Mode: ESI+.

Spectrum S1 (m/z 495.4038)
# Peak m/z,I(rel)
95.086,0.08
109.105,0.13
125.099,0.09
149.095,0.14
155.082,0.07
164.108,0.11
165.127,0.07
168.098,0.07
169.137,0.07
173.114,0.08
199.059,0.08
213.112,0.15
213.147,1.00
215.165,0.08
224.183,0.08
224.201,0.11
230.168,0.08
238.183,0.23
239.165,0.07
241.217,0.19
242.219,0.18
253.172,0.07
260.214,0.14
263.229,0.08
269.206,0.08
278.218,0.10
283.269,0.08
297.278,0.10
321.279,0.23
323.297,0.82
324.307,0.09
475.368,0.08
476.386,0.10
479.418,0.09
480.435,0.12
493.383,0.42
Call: Ion formula probably C30H55O5+. (p = 0.54). Retention 8.9 min.
Peak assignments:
  95.086 = C7H11+
  149.095 = C10H13O+
  165.127 = C11H17O+
  199.059 = C9H11O5+
  213.112 = C11H17O4+
  213.147 = C12H21O3+
  215.165 = C12H23O3+
  239.165 = C14H23O3+
  241.217 = C15H29O2+
  297.278 = C19H37O2+
  321.279 = C21H37O2+
  323.297 = C21H39O2+

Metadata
Organism: Homo sapiens
Mass spectrometer: maXis
Clinical group: deceased
Material: skin swab
Treatment: decomposition of donor body outdoors
Method: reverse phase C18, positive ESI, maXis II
Extract: 80% methanol
Title: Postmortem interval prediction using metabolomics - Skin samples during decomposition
